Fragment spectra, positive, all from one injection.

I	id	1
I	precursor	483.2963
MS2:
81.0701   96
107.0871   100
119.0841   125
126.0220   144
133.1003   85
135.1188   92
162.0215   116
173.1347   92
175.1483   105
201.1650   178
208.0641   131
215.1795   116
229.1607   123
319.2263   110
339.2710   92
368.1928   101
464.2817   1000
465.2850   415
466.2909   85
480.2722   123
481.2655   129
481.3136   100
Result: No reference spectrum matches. Tentative formulas, best first: C27H39N4O4+ 0.22. Small ions: 107.0871 C8H11+, 81.0701 C6H9+. tR 319 s.

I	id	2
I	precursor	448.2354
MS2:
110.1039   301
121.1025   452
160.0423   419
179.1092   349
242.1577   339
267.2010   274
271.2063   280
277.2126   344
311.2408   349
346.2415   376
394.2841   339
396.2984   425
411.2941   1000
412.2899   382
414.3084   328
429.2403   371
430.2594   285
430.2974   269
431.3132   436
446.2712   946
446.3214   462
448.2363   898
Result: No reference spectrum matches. No confident formula. Small ions: 121.1025 C9H13+. tR 321 s.

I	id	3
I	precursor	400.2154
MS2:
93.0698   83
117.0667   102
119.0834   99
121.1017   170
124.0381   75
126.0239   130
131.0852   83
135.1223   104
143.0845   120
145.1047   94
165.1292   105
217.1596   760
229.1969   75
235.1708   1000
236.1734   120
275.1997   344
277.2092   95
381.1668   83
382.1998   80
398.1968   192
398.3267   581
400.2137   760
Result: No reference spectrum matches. No confident formula. Small ions: 121.1017 C9H13+. tR 334 s.

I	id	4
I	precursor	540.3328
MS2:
84.0806   166 <C5H10N+>
109.1014   206 <C8H13+>
119.0842   263 <C9H11+>
123.0810   166 <C8H11O+>
131.0873   197 <C7H15S+>
161.0951   149 <C11H13O+>
161.1339   320 <C12H17+>
162.1092   297
175.1110   143 <C12H15O+>
213.1623   283 <C16H21+>
219.1354   151 <C14H19O2+>
241.1590   157 <C17H21O+>
241.1830   189
456.1555   166
502.3155   183 <C26H48NO6S+ loss of C3H2>
504.3102   1000 <C29H46NO4S+ loss of 2 H2O>
505.3189   334
506.3255   469
507.3301   151
522.3186   243 <C29H48NO5S+ loss of H2O>
537.3170   409
538.3168   263
Result: Tentative composition C29H50NO6S+. A better scan would help confirm this. tR 361 s.

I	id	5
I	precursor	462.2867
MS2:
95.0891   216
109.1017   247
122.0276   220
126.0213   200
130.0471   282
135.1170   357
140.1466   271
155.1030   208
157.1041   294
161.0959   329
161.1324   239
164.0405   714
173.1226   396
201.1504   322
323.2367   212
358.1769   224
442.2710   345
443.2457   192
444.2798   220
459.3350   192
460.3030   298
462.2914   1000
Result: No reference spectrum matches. No confident formula. Small ions: 135.1170 C10H15+, 109.1017 C8H13+. tR 367 s.

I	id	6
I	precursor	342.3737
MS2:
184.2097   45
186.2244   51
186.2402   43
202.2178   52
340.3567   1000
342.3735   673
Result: Tentative composition C22H48NO+. tR 404 s.

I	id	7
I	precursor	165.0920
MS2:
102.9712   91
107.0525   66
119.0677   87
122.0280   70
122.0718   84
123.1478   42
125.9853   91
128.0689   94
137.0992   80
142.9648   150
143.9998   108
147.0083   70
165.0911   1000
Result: Tentative composition C10H13O2+. A better scan would help confirm this. tR 409 s.

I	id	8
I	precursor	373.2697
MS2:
85.0286   1000 <C4H5O2+>
95.0845   207 <C7H11+>
106.0478   471
116.0333   143 <C4H6NO3+>
116.9869   119
117.0639   119
144.1033   350 <C7H14NO2+>
145.0602   465 <C5H9N2O3+>
163.0713   112 <C5H11N2O4+>
185.0082   119
211.2058   778 <C14H27O+ loss of C5H10N2O4>
229.2175   109 <C14H29O2+ loss of C5H8N2O3>
237.1840   122 <C15H25O2+ loss of C4H12N2O3>
268.2290   963 <C16H30NO2+ loss of C3H7NO3>
269.2302   179
279.1353   122
282.2785   155 <C18H36NO+ loss of CHNO4>
308.1885   122
313.2416   122
355.1486   103
355.2610   438 <C19H35N2O4+ loss of H2O>
371.3044   125
Result: Tentative composition C19H37N2O5+. tR 419 s.
Possible structures for C19H36N2O5 [M+H]+ (probability): CCCCCCCCCCCCCC(=O)NCC(=O)NC(CO)C(=O)O (34%); CC(C)CCCCCCCCCCC(=O)NCC(=O)NC(CO)C(=O)O (in silico) (4%); something else (62%)

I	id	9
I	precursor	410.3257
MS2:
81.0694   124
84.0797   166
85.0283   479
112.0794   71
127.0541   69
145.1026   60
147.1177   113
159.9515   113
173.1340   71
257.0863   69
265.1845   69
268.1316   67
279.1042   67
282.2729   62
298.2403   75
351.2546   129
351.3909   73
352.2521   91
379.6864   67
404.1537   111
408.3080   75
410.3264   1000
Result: Tentative composition C24H44NO4+. tR 456 s.

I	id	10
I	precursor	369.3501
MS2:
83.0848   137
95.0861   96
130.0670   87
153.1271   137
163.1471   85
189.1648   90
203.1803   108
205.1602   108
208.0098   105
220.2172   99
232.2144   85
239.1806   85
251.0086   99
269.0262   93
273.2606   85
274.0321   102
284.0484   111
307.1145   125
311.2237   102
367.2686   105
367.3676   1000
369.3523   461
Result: Tentative composition C27H45+. A better scan would help confirm this. Some main peaks are unassigned, so the spectrum may be mixed. tR 466 s.

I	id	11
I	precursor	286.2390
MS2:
76.0387   1000 <C2H6NO2+>
79.0546   88 <C6H7+>
95.0871   103 <C7H11+ loss of C9H21NO3>
96.0861   123
111.1196   80
114.1363   176
123.1180   215 <C9H15+ loss of C7H17NO3>
125.1328   107 <C9H17+ loss of C7H15NO3>
154.1307   172
173.1321   115 <C13H17+ loss of C3H15NO3>
203.1855   111
211.2111   195
212.2101   96
225.1254   123
235.2019   134
235.8977   157
236.1042   146
267.2255   84
268.3011   100
270.9643   103
284.2375   84
286.2350   126 <precursor>
Result: [M+H]+ of C16H31NO3; a weak lead is Gly-C14:0, CCCCCCCCCCCCCC(=O)NCC(=O)O or something close to it. tR 468 s.
Possible structures for C16H31NO3 [M+H]+ (probability): Gly-C14:0, CCCCCCCCCCCCCC(=O)NCC(=O)O (57%); something else (43%)

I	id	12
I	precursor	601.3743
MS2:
123.1107   91
145.0995   115
177.1635   104 <C13H21+>
199.0211   208 <C6H8NaO6+>
207.1106   99
217.0346   179 <C8H9O7+>
305.6748   106
359.2007   99 <C16H32NaO7+>
404.3168   99
425.2630   252 <C25H38NaO4+ loss of C8H16O4>
425.3408   296
426.2481   110
426.3465   102
427.3586   163
467.3587   117
580.2936   102
581.3422   91
586.3477   91
598.3532   95
599.3539   124
599.3944   91
601.3719   1000 <precursor>
Result: Tentative composition C33H54NaO8+. A better scan would help confirm this. tR 470 s.

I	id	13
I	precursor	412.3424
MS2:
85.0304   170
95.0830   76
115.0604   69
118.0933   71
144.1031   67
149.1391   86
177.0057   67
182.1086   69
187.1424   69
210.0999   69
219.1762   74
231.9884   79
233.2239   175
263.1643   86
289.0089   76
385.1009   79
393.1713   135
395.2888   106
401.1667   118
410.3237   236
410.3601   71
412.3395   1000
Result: Tentative composition C24H46NO4+. A better scan would help confirm this. tR 474 s.

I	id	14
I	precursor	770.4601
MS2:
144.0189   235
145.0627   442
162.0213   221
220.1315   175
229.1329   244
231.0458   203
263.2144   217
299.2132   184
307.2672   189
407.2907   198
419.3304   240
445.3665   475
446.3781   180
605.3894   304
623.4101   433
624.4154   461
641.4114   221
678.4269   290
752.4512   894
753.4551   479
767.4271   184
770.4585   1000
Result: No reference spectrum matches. No confident formula. Losses from the precursor: H2O to 752.4512, C5H7NO3 to 641.4114. tR 495 s.

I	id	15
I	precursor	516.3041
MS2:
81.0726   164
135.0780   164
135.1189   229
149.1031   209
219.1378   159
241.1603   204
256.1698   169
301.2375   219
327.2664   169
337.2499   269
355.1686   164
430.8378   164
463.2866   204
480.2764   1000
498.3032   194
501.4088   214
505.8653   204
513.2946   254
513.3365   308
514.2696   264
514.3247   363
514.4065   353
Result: Tentative composition C26H46NO7S+. A better scan would help confirm this. tR 513 s.

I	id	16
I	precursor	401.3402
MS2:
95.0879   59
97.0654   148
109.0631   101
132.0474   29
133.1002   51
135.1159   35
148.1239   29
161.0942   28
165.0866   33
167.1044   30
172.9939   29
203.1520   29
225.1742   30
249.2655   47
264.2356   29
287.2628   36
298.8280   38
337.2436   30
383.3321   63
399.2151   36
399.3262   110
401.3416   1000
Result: Tentative composition C27H45O2+. tR 582 s.

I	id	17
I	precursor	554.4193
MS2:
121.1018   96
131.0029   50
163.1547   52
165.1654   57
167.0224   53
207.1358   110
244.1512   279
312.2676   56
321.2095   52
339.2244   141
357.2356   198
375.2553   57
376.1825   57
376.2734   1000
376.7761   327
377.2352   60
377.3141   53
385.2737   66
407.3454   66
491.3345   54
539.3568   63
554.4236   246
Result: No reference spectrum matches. No confident formula. Small ions: 163.1547 C6H19N4O+, 121.1018 C9H13+. tR 586 s.

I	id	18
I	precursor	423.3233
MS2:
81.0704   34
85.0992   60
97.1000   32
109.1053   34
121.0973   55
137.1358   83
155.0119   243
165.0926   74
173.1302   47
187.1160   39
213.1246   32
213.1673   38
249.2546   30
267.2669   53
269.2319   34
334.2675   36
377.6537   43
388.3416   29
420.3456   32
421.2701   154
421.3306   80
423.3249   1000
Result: Tentative composition C27H44NaO2+. Another ion of the same compound would help confirm this. tR 624 s.

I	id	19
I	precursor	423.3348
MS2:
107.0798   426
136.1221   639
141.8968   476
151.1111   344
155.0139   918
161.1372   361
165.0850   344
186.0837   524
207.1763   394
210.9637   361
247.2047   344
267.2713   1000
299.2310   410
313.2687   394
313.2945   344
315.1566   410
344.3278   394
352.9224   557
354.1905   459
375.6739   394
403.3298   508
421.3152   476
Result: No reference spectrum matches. No confident formula. Losses from the precursor: HF to 403.3298. Small ions: 107.0798 C3H11N2O2+. tR 638 s.

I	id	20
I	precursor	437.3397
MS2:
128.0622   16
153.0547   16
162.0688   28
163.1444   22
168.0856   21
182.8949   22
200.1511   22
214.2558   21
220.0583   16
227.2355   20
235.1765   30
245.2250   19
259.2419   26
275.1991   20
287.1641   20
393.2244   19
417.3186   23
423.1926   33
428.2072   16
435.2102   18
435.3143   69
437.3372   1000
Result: Tentative composition C28H46NaO2+. Another ion of the same compound would help confirm this. tR 663 s.

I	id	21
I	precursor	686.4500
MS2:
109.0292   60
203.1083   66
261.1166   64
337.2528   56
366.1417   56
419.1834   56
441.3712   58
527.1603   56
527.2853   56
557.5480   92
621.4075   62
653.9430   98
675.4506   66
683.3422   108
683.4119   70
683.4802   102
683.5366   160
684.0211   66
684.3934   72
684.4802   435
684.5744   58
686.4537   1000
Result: Tentative composition C35H70KNO7P+. Another ion of the same compound would help confirm this. tR 668 s.

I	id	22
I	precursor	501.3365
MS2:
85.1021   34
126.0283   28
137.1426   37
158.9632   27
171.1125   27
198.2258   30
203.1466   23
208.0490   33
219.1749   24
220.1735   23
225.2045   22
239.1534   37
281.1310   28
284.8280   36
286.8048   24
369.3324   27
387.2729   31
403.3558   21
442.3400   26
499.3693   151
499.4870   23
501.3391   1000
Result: Tentative composition C32H46NaO3+. Another ion of the same compound would help confirm this. tR 735 s.

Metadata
Species: Mus musculus
Acquired on: maXis
Preparation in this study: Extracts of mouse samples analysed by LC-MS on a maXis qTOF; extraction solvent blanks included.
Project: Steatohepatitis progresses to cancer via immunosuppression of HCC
